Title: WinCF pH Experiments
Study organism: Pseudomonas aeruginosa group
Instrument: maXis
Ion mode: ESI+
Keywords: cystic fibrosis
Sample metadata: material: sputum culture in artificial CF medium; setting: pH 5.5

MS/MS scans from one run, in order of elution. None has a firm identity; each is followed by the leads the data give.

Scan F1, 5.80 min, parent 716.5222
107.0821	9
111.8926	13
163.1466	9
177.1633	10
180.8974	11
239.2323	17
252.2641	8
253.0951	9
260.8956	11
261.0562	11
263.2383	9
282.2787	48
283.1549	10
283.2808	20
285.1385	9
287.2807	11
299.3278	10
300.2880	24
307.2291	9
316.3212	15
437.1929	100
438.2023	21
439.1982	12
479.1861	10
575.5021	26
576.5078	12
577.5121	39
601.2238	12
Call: Best ion formula, uncertain: C39H75NO8P+. Some main peaks are unassigned, so the spectrum may be mixed.

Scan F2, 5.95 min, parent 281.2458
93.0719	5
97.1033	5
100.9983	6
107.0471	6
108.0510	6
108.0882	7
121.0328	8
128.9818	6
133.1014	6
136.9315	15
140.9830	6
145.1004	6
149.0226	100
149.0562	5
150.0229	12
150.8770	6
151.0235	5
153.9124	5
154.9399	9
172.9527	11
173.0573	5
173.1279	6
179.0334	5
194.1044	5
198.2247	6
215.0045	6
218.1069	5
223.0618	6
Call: Best ion formula, uncertain: C18H33O2+. The call may need more than this one scan. Some main peaks are unassigned, so the spectrum may be mixed.

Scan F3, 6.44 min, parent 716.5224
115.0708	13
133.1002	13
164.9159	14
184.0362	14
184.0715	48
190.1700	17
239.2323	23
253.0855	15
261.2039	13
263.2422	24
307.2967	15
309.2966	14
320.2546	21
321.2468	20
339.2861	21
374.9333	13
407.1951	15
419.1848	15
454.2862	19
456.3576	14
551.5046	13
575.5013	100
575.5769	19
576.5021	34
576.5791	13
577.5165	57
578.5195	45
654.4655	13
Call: Composition C39H75NO8P+; not identified further.

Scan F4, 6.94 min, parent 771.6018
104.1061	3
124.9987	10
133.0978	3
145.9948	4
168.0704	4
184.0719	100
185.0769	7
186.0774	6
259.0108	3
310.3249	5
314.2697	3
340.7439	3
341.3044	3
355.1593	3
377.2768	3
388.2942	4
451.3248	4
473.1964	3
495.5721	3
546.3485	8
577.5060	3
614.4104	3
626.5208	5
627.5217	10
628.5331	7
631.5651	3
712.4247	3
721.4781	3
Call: Probably SM 38:3;O3, C43H83N2O7P, as [M+H]+. Confidence 0.74.

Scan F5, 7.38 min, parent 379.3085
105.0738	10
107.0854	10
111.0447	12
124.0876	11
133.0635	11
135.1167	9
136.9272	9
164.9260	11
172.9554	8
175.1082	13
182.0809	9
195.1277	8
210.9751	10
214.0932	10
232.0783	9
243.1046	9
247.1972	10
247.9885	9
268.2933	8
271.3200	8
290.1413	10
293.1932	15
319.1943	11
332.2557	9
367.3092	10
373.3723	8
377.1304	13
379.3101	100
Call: Best ion formula, uncertain: C24H40N2Na+.

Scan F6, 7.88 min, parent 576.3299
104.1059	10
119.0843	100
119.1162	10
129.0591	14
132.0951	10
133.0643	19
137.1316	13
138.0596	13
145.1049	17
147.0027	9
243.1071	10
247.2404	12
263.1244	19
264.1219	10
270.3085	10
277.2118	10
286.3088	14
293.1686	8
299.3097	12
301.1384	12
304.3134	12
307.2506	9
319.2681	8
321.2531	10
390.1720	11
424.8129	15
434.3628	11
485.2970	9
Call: By mass alone: 137.1316 C10H17+, 104.1059 C5H14NO+.

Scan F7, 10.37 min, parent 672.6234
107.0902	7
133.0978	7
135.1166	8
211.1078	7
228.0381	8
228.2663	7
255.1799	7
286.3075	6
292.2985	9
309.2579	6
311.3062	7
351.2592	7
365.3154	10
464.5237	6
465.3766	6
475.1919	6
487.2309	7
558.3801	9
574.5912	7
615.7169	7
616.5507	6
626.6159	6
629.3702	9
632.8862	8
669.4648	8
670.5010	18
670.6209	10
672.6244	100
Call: Best ion formula, uncertain: C42H83NNaO3+. This ion alone may not settle the call.

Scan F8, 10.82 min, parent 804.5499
99.0796	12	C6H11O+
133.0655	12	C9H9O+
164.1047	14	C8H15NNaO+
169.0921	14
184.0703	100
185.0705	13
188.0782	17
206.8958	13
222.0116	15
280.1651	14
309.1909	13
438.5008	26	C30H64N+
452.5369	12
453.5142	15
494.5547	21
522.5547	19
522.6020	12
525.5776	20
597.2126	12
619.5789	12	C42H76NaO+
621.4795	33
661.5972	12
665.5399	12
689.6581	14
745.4725	39	C41H71NaO8P+ (C3H9N lost)
746.4555	24
800.5706	14
804.5422	32	C44H80NNaO8P+ precursor
Call: Best ion formula, uncertain: C44H80NNaO8P+. This ion alone may not settle the call. Confidence 0.79.

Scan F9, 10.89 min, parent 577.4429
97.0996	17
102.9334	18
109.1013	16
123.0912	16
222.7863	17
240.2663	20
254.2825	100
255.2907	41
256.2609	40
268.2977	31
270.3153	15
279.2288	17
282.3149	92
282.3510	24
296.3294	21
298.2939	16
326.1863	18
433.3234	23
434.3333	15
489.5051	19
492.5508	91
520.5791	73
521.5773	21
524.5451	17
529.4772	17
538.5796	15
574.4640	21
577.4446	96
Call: By mass alone: 123.0912 C7H11N2+, 109.1013 C8H13+.

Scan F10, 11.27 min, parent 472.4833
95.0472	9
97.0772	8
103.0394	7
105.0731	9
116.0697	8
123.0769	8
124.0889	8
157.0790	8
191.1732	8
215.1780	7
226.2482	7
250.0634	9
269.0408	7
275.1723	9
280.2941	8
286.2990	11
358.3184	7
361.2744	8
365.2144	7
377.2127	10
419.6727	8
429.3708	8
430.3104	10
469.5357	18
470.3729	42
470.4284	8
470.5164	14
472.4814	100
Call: By mass alone: 116.0697 C5H10NO2+, 103.0394 C4H7O3+.

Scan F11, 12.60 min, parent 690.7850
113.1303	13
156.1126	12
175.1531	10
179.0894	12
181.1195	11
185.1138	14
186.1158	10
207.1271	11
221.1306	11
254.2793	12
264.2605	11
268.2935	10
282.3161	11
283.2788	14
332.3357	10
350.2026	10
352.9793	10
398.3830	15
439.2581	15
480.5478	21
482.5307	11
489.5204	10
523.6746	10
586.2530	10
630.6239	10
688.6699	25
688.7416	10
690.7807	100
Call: Best ion formula, uncertain: C48H100N+. Some main peaks are unassigned, so the spectrum may be mixed.
